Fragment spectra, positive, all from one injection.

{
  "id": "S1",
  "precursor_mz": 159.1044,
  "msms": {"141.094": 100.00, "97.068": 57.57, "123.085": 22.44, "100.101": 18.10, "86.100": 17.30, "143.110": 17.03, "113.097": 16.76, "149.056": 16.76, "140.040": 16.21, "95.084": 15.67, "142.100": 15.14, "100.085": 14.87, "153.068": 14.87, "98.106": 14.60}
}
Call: Best ion formula, uncertain: C8H15O3+. A better scan would help confirm this. Some main peaks are unassigned, so the spectrum may be mixed. Elutes at 80 s.

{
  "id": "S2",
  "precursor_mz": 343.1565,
  "msms": {"163.078": [100.00, "C10H11O2+"], "183.101": 25.32, "105.036": [24.24, "C7H5O+"], "164.080": 22.30, "132.103": 10.27, "165.084": 7.97, "258.108": 6.28, "283.050": 6.02, "111.085": 5.93, "125.100": 5.93, "170.126": 5.93, "102.130": 5.75, "291.164": 5.58, "137.106": 5.49}
}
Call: [M+H]+ of C20H22O5; probably Di(propylene glycol) dibenzoate, CC(COCC(C)OC(=O)c1ccccc1)OC(=O)c1ccccc1 or a near isomer. (p = 0.74). Elutes at 83 s.
Chance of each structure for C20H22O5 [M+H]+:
  Di(propylene glycol) dibenzoate, CC(COCC(C)OC(=O)c1ccccc1)OC(=O)c1ccccc1: 0.43
  2-(2-benzoyloxypropoxy)propyl benzoate, CC(COC(=O)c1ccccc1)OCC(C)OC(=O)c1ccccc1: 0.05
  3-(3-benzoyloxypropoxy)propyl benzoate, O=C(OCCCOCCCOC(=O)c1ccccc1)c1ccccc1: 0.05
  other: 0.47

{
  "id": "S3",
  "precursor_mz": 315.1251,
  "msms": {"149.062": [100.00, "C9H9O2+"], "150.065": 11.71, "105.036": [11.52, "C7H5O+"]}
}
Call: Best ion formula, uncertain: C18H19O5+. Another ion of the same compound would help confirm this. (p = 0.83). Elutes at 84 s.

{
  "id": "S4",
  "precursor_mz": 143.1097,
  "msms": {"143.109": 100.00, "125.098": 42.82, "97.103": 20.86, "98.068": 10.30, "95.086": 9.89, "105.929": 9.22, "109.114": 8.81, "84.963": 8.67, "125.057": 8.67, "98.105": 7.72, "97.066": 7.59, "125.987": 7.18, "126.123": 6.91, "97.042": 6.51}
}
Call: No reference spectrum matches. No confident formula. Fragments with one fitting formula: 97.103 C7H13+. Elutes at 84 s.

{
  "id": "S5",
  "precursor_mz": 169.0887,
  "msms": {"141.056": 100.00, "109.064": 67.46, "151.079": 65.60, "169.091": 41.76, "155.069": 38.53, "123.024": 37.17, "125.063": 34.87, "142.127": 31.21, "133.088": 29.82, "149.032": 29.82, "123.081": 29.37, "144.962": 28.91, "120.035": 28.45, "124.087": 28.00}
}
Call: Best ion formula, uncertain: C9H13O3+. Elutes at 86 s.

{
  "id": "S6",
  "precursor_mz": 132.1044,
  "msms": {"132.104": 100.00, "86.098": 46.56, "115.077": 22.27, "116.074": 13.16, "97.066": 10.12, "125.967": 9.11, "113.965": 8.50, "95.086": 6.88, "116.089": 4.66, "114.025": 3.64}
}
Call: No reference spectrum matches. No confident formula. Mass differences fit CH2O2 to 86.098. Fragments with one fitting formula: 86.098 C5H12N+. Possible markers: 86.098 (leucine or isoleucine immonium). Elutes at 90 s.

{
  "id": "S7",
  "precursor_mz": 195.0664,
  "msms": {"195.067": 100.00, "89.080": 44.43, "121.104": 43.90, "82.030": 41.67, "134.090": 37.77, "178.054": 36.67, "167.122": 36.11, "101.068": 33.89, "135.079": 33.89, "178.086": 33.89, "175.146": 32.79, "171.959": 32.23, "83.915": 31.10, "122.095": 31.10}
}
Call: Best ion formula, uncertain: C8H12NaO4+. Another ion of the same compound would help confirm this. Some main peaks are unassigned, so the spectrum may be mixed. Elutes at 90 s.

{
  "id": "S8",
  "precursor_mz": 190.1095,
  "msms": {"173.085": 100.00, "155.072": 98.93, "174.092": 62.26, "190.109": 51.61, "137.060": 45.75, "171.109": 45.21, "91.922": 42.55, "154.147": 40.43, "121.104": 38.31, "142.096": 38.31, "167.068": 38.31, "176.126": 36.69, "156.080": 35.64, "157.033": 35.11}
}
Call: Best ion formula, uncertain: C8H16NO4+. Some main peaks are unassigned, so the spectrum may be mixed. Elutes at 90 s.

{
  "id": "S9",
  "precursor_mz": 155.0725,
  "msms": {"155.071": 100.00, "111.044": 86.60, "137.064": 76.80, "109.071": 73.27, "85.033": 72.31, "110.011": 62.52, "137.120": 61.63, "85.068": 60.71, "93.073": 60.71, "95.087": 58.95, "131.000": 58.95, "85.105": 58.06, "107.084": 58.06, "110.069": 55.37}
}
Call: Composition C8H11O3+; not identified further. A better scan would help confirm this. Some main peaks are unassigned, so the spectrum may be mixed. Elutes at 93 s.

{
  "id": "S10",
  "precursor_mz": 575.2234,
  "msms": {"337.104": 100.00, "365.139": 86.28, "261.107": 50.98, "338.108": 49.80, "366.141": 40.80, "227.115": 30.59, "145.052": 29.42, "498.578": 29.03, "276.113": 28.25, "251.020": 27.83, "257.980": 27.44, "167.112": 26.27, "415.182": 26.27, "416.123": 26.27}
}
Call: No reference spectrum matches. Tentative formulas, best first: C26H41O10P2+ (score 0.14, explains 95%). Elutes at 93 s.

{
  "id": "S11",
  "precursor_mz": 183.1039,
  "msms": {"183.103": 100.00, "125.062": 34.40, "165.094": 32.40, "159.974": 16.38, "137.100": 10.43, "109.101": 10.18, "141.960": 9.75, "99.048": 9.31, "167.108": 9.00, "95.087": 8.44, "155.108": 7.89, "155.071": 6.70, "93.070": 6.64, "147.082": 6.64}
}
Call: Best ion formula, uncertain: C10H15O3+. Elutes at 94 s.

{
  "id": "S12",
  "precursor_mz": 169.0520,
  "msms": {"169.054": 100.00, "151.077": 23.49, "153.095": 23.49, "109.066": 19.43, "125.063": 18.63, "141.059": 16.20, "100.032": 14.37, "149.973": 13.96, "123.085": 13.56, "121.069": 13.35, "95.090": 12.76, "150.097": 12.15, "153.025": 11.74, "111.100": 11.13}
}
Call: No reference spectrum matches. No confident formula. Mass differences fit CO2 to 125.063. Elutes at 94 s.

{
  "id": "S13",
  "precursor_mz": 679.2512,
  "msms": {"365.138": 100.00, "337.106": 49.32, "366.143": 26.83, "338.108": 23.05, "367.144": 7.65, "164.083": [6.73, "C8H10N3O+"], "354.187": 6.54, "290.062": 6.36, "367.215": 6.17, "313.129": 5.81, "427.077": 5.81, "285.268": 5.53, "407.025": 5.53, "484.148": 5.53}
}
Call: Best ion formula, uncertain: C35H35N8O5S+. (p = 0.57). Elutes at 97 s.
Chance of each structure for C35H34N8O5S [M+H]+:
  [C-]#[N+]C(=Cc1cc2c(s1)-c1ccc(N(C)CCOC(=O)NCc3ccc(COc4nc(N)nc5nc[nH]c45)cc3)cc1C2(C)C)C(=O)OC: 0.20
  COC(=O)C(C#N)=Cc1cc2c(s1)-c1ccc(N(C)CCOC(=O)NCc3ccc(COc4nc(N)nc5nc[nH]c45)cc3)cc1C2(C)C: 0.10
  other: 0.70

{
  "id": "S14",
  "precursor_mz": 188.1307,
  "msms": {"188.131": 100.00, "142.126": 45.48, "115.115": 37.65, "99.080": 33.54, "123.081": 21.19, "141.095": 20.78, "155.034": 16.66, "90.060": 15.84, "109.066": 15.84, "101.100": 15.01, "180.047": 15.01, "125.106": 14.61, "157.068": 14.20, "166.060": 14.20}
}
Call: C9H18NO3+; most likely C9H17NO3 as [M+H]+. No structure assigned. Elutes at 99 s.

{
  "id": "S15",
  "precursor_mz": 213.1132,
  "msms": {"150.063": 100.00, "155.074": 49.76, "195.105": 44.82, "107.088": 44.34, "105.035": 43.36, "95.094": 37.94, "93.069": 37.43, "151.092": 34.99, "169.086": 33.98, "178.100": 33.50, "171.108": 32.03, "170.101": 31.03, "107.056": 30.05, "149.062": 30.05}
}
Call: Best ion formula, uncertain: C11H17O4+. Elutes at 100 s.

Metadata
Source: Homo sapiens
Mass spectrometer: maXis
Preparation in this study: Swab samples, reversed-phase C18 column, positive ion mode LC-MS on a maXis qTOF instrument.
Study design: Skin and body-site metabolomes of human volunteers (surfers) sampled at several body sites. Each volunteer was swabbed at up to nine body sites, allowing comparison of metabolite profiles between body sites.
Material: swab, mouth
Method: C18 column, positive mode, maXis
Dataset: Surferbiome Morocco
Accession: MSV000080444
